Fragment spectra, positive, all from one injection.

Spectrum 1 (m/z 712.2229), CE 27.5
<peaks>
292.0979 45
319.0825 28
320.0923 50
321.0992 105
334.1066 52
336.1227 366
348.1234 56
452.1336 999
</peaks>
Tentative formulas, best first: C35H38NO15+ (100% of fragment height). Assuming C35H38NO15+: fragment formulas: 452.1336 C24H22NO8+, 348.1234 C21H18NO4+, 336.1227 C20H18NO4+, 334.1066 C20H16NO4+, 320.0923 C19H14NO4+, 292.0979 C18H14NO3+. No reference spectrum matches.

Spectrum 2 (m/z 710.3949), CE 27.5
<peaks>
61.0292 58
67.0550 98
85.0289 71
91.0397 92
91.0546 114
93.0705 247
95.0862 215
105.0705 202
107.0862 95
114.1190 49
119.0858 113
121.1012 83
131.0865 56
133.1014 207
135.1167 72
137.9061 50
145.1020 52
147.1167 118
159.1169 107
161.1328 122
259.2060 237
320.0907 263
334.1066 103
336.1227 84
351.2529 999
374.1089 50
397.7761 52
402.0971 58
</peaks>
Tentative formulas, best first: C33H60NO15+ (96% of fragment height). The first would be C33H56O15 as [M+NH4]+. Assuming C33H60NO15+: fragment formulas: 374.1089 C15H20NO10+, 351.2529 C21H35O4+, 336.1227 C20H18NO4+, 334.1066 C20H16NO4+, 320.0907 C19H14NO4+, 259.2060 C18H27O+, 161.1328 C12H17+, 159.1169 C12H15+, 147.1167 C11H15+, 145.1020 C11H13+, 135.1167 C10H15+, 133.1014 C10H13+, 131.0865 C10H11+, 121.1012 C9H13+, 119.0858 C9H11+, 107.0862 C8H11+, 105.0705 C8H9+, 95.0862 C7H11+, 93.0705 C7H9+, 91.0546 C7H7+, 91.0397 C3H7O3+, 85.0289 C4H5O2+, 67.0550 C5H7+, 61.0292 C2H5O2+. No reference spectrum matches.

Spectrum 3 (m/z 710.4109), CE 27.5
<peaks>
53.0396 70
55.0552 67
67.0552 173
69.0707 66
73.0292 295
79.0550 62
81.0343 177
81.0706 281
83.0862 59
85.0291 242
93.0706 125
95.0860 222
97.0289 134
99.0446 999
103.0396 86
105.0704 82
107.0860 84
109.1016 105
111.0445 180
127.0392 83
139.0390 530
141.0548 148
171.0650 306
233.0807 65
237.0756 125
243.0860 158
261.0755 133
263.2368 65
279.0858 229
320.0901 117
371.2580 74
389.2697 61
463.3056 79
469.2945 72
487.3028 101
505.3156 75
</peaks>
C37H60NO12+; most likely C37H56O12 as [M+NH4]+. No structure assigned.
Peak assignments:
- 53.0396 C4H5+
- 55.0552 C4H7+
- 67.0552 C5H7+
- 69.0707 C5H9+
- 73.0292 C3H5O2+
- 79.0550 C6H7+
- 81.0343 C5H5O+
- 81.0706 C6H9+
- 83.0862 C6H11+
- 85.0291 C4H5O2+
- 93.0706 C7H9+
- 95.0860 C7H11+
- 97.0289 C5H5O2+
- 99.0446 C5H7O2+
- 103.0396 C4H7O3+
- 105.0704 C8H9+
- 107.0860 C8H11+
- 109.1016 C8H13+
- 111.0445 C6H7O2+
- 127.0392 C6H7O3+
- 139.0390 C7H7O3+
- 141.0548 C7H9O3+
- 171.0650 C8H11O4+
- 233.0807 C13H13O4+
- 237.0756 C12H13O5+
- 243.0860 C11H15O6+
- 261.0755 C14H13O5+
- 263.2368 C18H31O+
- 279.0858 C14H15O6+
- 320.0901 C16H16O7+•
- 371.2580 C24H35O3+
- 389.2697 C24H37O4+
- 463.3056 C27H43O6+
- 469.2945 C29H41O5+
- 505.3156 C29H45O7+

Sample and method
Organism listed for the study: Coptis chinensis
MS platform: Q Exactive
Project: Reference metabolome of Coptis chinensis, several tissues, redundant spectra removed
